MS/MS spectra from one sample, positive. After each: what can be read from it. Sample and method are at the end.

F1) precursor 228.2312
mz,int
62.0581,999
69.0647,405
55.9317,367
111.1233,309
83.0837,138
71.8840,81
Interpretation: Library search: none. No confident formula. By mass alone: 83.0837 C6H11+, 62.0581 C2H8NO+. Eluted at 859 s.

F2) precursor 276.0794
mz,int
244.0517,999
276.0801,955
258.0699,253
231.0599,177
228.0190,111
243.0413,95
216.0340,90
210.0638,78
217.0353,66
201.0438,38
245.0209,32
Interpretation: [M+H]+ of C13H13N3O2S; best candidate, uncertain: Collismycin A, COc1cc(-c2ccccn2)nc(C=NO)c1SC. Estimated probability 0.69. Eluted at 865 s.
Peak formulas, by exact mass: m/z 210.0638 C12H8N3O+ (loss of CH6OS); m/z 231.0599 C12H11N2OS+ (loss of CH3NO); m/z 244.0517 C12H10N3OS+ (loss of CH4O); m/z 258.0699 C13H12N3OS+ (loss of H2O); m/z 276.0801 precursor
Structure candidates for C13H13N3O2S [M+H]+, most likely first: Collismycin A, COc1cc(-c2ccccn2)nc(C=NO)c1SC, p=69%; something else, p=31%

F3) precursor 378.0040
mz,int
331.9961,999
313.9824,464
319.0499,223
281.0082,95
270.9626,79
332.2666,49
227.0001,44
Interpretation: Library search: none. Candidate ion formulas, none certain: C14H8N3O8S+ (score 0.36, explains 78%). Losses from the precursor: CH2O2 to 331.9961. Eluted at 866 s.

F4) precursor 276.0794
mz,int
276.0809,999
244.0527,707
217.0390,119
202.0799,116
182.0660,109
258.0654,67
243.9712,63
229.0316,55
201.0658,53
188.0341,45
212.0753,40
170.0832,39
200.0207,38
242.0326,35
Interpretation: [M+H]+ of C13H13N3O2S, probably Collismycin A, COc1cc(-c2ccccn2)nc(C=NO)c1SC. Estimated probability 0.87. Eluted at 867 s.
Peak formulas, by exact mass: m/z 201.0658 C11H9N2O2+ (loss of C2H5NS); m/z 244.0527 C12H10N3OS+ (loss of CH4O); m/z 276.0809 precursor
Structure candidates for C13H13N3O2S [M+H]+, most likely first: Collismycin A, COc1cc(-c2ccccn2)nc(C=NO)c1SC, p=87%; something else, p=13%

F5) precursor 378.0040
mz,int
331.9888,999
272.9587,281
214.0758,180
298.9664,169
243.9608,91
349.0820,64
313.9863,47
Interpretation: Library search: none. Candidate ion formulas, none certain: C16H10Cl2N3O4+ (score 0.11, explains 89%). Eluted at 876 s.

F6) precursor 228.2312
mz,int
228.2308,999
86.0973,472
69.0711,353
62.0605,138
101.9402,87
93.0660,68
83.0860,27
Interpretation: Ion C14H30NO+, likely [M+H]+ of C14H29NO; structure open. A better scan would help confirm this. Estimated probability 0.86. Eluted at 883 s.
Peak formulas, by exact mass: m/z 62.0605 C2H8NO+; m/z 69.0711 C5H9+; m/z 83.0860 C6H11+; m/z 86.0973 C5H12N+; m/z 228.2308 precursor

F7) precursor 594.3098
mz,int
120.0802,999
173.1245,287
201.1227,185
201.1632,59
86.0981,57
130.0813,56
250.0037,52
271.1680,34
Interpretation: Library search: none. Candidate ion formulas, none certain: C29H49NNaO8S+ (score 0.15, explains 96%). By mass alone: 86.0981 C5H12N+. Eluted at 886 s.

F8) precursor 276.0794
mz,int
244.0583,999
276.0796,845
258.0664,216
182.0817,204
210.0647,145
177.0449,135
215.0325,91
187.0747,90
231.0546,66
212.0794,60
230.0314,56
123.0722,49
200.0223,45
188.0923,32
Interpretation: Best ion formula, uncertain: C13H14N3O2S+. A better scan would help confirm this. Eluted at 891 s.

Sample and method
Species: Streptomyces sp.
Instrument: 6530A Q-TOF LC/MS
Latitude and longitude as deposited: 26.59 N, 102.03 W
Project: Mexican Actinobacterial Isolates
